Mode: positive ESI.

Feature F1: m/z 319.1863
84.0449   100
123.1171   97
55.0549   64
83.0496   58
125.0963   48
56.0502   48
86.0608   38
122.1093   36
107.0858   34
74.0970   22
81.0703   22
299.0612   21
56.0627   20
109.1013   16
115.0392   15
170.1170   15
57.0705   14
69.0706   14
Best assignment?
C14H27N2O6+; most likely C14H23NO6 as [M+NH4]+. No structure assigned. Another ion of the same compound would help confirm this. RT 7.9 min.
Fragment ions: 125.0963 C8H13O+; 123.1171 C9H15+; 115.0392 C5H7O3+; 109.1013 C8H13+; 107.0858 C8H11+; 86.0608 C4H8NO+; 84.0449 C4H6NO+; 83.0496 C5H7O+; 81.0703 C6H9+; 74.0970 C4H12N+; 69.0706 C5H9+; 57.0705 C4H9+; 56.0502 C3H6N+; 55.0549 C4H7+

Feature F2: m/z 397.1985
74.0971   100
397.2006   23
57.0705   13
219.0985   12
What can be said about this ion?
Best ion formula, uncertain: C22H30NaO5+. Another ion of the same compound would help confirm this. Some main peaks are unassigned, so the spectrum may be mixed. RT 7.9 min.

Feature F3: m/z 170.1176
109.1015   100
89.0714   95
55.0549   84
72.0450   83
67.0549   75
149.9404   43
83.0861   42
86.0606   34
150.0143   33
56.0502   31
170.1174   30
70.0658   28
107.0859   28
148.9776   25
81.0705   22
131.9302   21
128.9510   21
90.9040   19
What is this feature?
C9H16NO2+; most likely C9H15NO2 as [M+H]+. No structure assigned. RT 7.9 min.
Fragment ions: 170.1174 precursor; 109.1015 C8H13+ (CH3NO2 lost); 107.0859 C8H11+ (CH5NO2 lost); 86.0606 C4H8NO+ (C5H8O lost); 83.0861 C6H11+ (C3H5NO2 lost); 81.0705 C6H9+ (C3H7NO2 lost); 72.0450 C3H6NO+ (C6H10O lost); 70.0658 C4H8N+; 67.0549 C5H7+; 56.0502 C3H6N+; 55.0549 C4H7+

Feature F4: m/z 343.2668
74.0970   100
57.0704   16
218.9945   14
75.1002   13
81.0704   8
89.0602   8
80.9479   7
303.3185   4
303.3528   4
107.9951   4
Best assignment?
Best ion formula, uncertain: C19H36NO4+. What was isolated is the M+1 isotope of that ion. RT 8.0 min.

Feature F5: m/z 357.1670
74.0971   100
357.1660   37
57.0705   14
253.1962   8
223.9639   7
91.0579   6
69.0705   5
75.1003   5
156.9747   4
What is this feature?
Best ion formula, uncertain: C19H26NaO5+. Another ion of the same compound would help confirm this. Some main peaks are unassigned, so the spectrum may be mixed. RT 8.0 min.

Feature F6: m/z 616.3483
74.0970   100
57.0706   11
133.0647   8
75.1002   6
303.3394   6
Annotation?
Formula candidates: C34H50NO9+ (40% of fragment height). Fragments with one fitting formula: 74.0970 C4H12N+. RT 8.0 min.

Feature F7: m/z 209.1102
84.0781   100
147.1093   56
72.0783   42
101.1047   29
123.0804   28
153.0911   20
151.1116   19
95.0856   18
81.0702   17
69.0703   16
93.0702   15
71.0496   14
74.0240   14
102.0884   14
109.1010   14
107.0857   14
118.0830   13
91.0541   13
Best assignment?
Fragments with one fitting formula: 107.0857 C8H11+, 95.0856 C7H11+, 93.0702 C7H9+, 91.0541 C7H7+, 81.0702 C6H9+, 69.0703 C5H9+. RT 8.0 min.

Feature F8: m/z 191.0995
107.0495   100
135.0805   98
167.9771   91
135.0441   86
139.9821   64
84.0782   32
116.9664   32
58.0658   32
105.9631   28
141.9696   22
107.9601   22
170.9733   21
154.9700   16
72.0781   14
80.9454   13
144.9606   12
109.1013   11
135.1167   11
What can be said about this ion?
Not annotated. RT 8.1 min.

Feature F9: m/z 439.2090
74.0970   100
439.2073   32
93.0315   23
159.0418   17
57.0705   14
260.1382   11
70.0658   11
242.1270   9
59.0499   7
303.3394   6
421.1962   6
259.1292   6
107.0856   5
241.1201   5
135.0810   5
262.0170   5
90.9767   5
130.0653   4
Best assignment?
Fragments with one fitting formula: 107.0856 C8H11+, 74.0970 C4H12N+, 70.0658 C4H8N+, 57.0705 C4H9+. RT 8.1 min.

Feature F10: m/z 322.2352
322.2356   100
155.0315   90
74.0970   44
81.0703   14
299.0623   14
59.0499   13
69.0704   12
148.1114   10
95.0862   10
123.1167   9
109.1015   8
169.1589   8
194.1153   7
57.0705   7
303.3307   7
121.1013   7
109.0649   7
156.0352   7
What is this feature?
Fragments with one fitting formula: 169.1589 C11H21O+, 121.1013 C9H13+, 109.1015 C8H13+, 109.0649 C7H9O+, 95.0862 C7H11+, 81.0703 C6H9+, 74.0970 C4H12N+, 69.0704 C5H9+, 57.0705 C4H9+. RT 8.2 min.

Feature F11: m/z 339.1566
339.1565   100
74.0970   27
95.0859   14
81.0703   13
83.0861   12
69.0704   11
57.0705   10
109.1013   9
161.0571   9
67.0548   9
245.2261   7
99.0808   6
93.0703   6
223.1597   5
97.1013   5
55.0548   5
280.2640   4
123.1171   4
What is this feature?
Composition C19H24NaO4+; not identified further. Another ion of the same compound would help confirm this. RT 8.3 min.
Fragment ions: 339.1565 precursor; 161.0571 C8H10NaO2+; 123.1171 C9H15+; 109.1013 C8H13+; 99.0808 C6H11O+; 97.1013 C7H13+; 95.0859 C7H11+; 93.0703 C7H9+; 83.0861 C6H11+; 81.0703 C6H9+; 69.0704 C5H9+; 67.0548 C5H7+; 57.0705 C4H9+; 55.0548 C4H7+

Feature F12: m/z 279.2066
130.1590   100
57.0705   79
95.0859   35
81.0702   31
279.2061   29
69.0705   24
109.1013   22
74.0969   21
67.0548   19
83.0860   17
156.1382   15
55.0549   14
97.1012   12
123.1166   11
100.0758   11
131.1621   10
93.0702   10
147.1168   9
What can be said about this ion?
Best ion formula, uncertain: C16H27N2O2+. RT 8.3 min.
Fragment ions: 279.2061 precursor; 156.1382 C9H18NO+; 147.1168 C11H15+; 130.1590 C8H20N+; 123.1166 C9H15+; 109.1013 C8H13+; 100.0758 C5H10NO+; 97.1012 C7H13+; 95.0859 C7H11+; 93.0702 C7H9+; 83.0860 C6H11+; 81.0702 C6H9+; 74.0969 C4H12N+; 69.0705 C5H9+; 67.0548 C5H7+; 57.0705 C4H9+; 55.0549 C4H7+

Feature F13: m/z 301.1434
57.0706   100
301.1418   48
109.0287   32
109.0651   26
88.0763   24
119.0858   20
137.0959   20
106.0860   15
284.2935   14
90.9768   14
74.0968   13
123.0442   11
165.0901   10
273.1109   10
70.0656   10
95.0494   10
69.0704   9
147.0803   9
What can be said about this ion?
Best ion formula, uncertain: C18H21O4+. RT 8.4 min.
Fragment ions: 301.1418 precursor; 147.0803 C10H11O+; 137.0959 C9H13O+; 123.0442 C7H7O2+; 119.0858 C9H11+; 109.0651 C7H9O+; 109.0287 C6H5O2+; 95.0494 C6H7O+; 69.0704 C5H9+; 57.0706 C4H9+

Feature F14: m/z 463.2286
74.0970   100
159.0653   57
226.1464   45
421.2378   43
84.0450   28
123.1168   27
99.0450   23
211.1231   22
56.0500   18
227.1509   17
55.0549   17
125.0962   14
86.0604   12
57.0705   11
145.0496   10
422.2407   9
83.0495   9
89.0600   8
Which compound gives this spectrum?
Fragments with one fitting formula: 125.0962 C8H13O+, 123.1168 C9H15+, 89.0600 C4H9O2+, 86.0604 C4H8NO+, 84.0450 C4H6NO+, 83.0495 C5H7O+, 74.0970 C4H12N+, 57.0705 C4H9+, 56.0500 C3H6N+, 55.0549 C4H7+. RT 8.5 min.

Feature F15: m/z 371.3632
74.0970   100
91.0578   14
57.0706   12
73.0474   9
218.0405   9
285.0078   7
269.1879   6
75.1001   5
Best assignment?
Best ion formula, uncertain: C22H47N2O2+. RT 8.5 min.
Fragment ions: 74.0970 C4H12N+; 57.0706 C4H9+

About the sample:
Source given for the study: environmental samples
MS platform: Q Exactive HF
Preparation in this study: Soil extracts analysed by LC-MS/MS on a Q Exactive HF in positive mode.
Setting: forest
Material: forest soil
Method: positive mode LC-MS/MS, Q Exactive HF
Study: Tuebingen Forest Soil Meta-Metabolome
MassIVE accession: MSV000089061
